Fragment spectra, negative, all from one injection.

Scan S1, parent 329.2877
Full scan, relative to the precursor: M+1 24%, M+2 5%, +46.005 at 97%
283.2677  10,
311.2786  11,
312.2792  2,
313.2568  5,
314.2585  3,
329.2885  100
Best ion formula, uncertain: C20H41OS-. This scan alone may not settle the call. Confidence 0.70. It comes off at 10.2 min.
Peaks:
  311.2786: C20H39S- loss of H2O
  313.2568: C19H37OS- loss of CH4
  329.2885: C20H41OS- (precursor)

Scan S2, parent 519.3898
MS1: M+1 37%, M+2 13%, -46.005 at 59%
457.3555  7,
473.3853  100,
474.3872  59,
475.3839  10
Best ion formula, uncertain: C28H55O8-. Confidence 0.72. It comes off at 10.2 min.
Peaks:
  457.3555: C26H49O6- loss of C2H6O2
  473.3853: C27H53O6- loss of CH2O2

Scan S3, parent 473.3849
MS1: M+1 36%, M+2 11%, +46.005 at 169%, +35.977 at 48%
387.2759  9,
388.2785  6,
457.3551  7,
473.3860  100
Best ion formula, uncertain: C27H53O6-. This ion alone may not settle the call. Confidence 0.72. It comes off at 10.2 min.
Peaks:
  387.2759: C21H39O6- loss of C6H14
  457.3551: C26H49O6- loss of CH4
  473.3860: C27H53O6- (precursor)

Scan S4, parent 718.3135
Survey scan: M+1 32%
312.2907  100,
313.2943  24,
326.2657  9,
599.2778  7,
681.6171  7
Tentative formulas, best first: C40H46F2N3O5S- (89% of fragment height). It comes off at 10.2 min.

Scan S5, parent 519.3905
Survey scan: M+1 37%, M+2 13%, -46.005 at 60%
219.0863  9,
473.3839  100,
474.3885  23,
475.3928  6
Composition C28H55O8-; not identified further. This scan alone may not settle the call. Confidence 0.96. It comes off at 10.3 min.
Peaks:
  473.3839: C27H53O6- loss of CH2O2

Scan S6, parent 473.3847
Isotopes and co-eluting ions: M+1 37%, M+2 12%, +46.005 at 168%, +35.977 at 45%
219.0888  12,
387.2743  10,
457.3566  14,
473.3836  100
Best ion formula, uncertain: C27H53O6-. This scan alone may not settle the call. It comes off at 10.3 min.

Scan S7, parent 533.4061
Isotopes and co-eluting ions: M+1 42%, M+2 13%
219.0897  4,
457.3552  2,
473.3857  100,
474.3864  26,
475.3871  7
Best ion formula, uncertain: C29H57O8-. This ion alone may not settle the call. Confidence 0.57. It comes off at 10.3 min.
Peaks:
  473.3857: C27H53O6- loss of C2H4O2

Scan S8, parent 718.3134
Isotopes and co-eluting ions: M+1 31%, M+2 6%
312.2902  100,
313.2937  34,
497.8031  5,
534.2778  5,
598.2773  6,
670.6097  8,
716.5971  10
Unassigned. It comes off at 10.3 min.

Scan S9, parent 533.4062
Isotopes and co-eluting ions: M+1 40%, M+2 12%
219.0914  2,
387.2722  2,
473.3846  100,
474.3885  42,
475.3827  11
Best ion formula, uncertain: C29H57O8-. This ion alone may not settle the call. Confidence 0.62. It comes off at 10.3 min.
Peaks:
  473.3846: C27H53O6- loss of C2H4O2

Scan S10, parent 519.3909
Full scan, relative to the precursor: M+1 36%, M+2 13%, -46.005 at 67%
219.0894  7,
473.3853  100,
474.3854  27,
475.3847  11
Composition C28H55O8-; not identified further. This scan alone may not settle the call. Confidence 0.92. It comes off at 10.3 min.
Peaks:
  473.3853: C27H53O6- loss of CH2O2

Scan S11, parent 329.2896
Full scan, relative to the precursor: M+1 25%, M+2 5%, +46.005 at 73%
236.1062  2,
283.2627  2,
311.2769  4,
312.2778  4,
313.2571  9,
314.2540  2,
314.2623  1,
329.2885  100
Best ion formula, uncertain: C20H41OS-. This scan alone may not settle the call. Confidence 0.70. It comes off at 10.4 min.
Peaks:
  311.2769: C20H39S- loss of H2O
  313.2571: C19H37OS- loss of CH4
  329.2885: C20H41OS- (precursor)

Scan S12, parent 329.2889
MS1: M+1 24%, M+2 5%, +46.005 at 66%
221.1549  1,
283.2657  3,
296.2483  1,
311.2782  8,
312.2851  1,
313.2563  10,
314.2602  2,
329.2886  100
Best ion formula, uncertain: C20H41OS-. This scan alone may not settle the call. Confidence 0.70. It comes off at 10.4 min.
Peaks:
  311.2782: C20H39S- loss of H2O
  313.2563: C19H37OS- loss of CH4
  329.2886: C20H41OS- (precursor)

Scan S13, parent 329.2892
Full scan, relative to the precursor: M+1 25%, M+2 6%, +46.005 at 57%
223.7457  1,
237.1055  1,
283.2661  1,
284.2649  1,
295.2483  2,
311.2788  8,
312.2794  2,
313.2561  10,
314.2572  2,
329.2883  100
Best ion formula, uncertain: C20H41OS-. This scan alone may not settle the call. Confidence 0.70. It comes off at 10.4 min.
Peaks:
  311.2788: C20H39S- loss of H2O
  313.2561: C19H37OS- loss of CH4
  329.2883: C20H41OS- (precursor)

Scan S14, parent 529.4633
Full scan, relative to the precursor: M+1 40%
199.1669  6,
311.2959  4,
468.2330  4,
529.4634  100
Best ion formula, uncertain: C35H61O3-. It comes off at 10.4 min.

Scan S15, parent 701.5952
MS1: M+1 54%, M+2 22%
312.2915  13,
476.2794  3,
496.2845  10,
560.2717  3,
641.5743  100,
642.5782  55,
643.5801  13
Best ion formula, uncertain: C41H81O8-. This ion alone may not settle the call. Confidence 0.65. It comes off at 10.4 min.
Peaks:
  641.5743: C39H77O6- loss of C2H4O2

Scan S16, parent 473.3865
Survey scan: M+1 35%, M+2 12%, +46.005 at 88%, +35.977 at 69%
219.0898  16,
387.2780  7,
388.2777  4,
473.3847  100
Best ion formula, uncertain: C27H53O6-. This scan alone may not settle the call. It comes off at 10.5 min.

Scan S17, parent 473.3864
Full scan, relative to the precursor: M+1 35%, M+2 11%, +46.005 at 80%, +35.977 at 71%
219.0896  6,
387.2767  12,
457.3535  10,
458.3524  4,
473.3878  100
Best ion formula, uncertain: C27H53O6-. This scan alone may not settle the call. Confidence 0.82. It comes off at 10.5 min.
Peaks:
  387.2767: C21H39O6- loss of C6H14
  457.3535: C26H49O6- loss of CH4
  473.3878: C27H53O6- (precursor)

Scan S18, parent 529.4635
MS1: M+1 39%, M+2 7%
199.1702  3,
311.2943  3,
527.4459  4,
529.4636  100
Likely formula C35H62O3 ([M-H]-, ion C35H61O3-). It comes off at 10.5 min.

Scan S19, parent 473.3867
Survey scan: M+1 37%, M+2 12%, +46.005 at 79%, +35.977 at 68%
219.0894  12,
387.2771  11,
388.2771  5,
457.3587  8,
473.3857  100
Best ion formula, uncertain: C27H53O6-. This scan alone may not settle the call. It comes off at 10.6 min.

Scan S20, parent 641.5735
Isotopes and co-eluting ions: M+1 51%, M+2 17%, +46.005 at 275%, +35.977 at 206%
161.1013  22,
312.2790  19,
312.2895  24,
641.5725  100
Best ion formula, uncertain: C39H77O6-. This scan alone may not settle the call. It comes off at 10.6 min.

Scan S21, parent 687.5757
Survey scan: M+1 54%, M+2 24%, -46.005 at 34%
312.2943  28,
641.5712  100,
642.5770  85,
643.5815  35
Likely inorganic or metal-containing ion. Confidence 0.80. It comes off at 10.6 min.

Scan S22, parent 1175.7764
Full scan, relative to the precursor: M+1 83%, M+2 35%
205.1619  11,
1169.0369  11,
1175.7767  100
Best ion formula, uncertain: C66H112O15P-. This scan alone may not settle the call. It comes off at 10.6 min.

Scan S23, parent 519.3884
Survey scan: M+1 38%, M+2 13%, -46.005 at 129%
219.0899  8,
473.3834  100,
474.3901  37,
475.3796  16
Best ion formula, uncertain: C28H55O8-. This scan alone may not settle the call. Confidence 0.84. It comes off at 10.6 min.
Peaks:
  473.3834: C27H53O6- loss of CH2O2

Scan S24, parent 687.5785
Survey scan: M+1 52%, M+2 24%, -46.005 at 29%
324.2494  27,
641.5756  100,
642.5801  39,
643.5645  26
Likely inorganic or metal-containing ion. Confidence 0.80. It comes off at 10.7 min.

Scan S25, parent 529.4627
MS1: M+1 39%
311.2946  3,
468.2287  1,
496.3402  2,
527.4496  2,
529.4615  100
Composition C35H61O3-; not identified further. It comes off at 10.7 min.

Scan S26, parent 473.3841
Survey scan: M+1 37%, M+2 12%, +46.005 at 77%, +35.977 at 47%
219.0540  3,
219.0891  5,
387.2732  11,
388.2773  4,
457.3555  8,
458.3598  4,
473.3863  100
Composition C27H53O6-; not identified further. This scan alone may not settle the call. It comes off at 10.7 min.

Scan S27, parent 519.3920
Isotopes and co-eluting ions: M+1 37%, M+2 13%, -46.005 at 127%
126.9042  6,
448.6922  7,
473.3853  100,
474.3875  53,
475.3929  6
Best ion formula, uncertain: C28H55O8-. This scan alone may not settle the call. Confidence 0.84. It comes off at 10.7 min.
Peaks:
  473.3853: C27H53O6- loss of CH2O2

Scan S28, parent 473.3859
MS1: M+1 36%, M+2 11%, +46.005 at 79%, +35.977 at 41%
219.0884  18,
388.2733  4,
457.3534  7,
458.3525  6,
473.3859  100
Composition C27H53O6-; not identified further. This scan alone may not settle the call. Confidence 0.92. It comes off at 10.7 min.
Peaks:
  219.0884: C9H15O6-
  457.3534: C26H49O6- loss of CH4
  473.3859: C27H53O6- (precursor)

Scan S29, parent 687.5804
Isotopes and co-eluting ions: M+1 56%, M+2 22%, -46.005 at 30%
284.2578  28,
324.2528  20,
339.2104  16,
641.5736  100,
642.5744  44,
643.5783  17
Likely inorganic or metal-containing ion. Confidence 0.80. It comes off at 10.7 min.

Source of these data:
Acquired on: Bruker timsTOF
Sample metadata: run type: blank
Data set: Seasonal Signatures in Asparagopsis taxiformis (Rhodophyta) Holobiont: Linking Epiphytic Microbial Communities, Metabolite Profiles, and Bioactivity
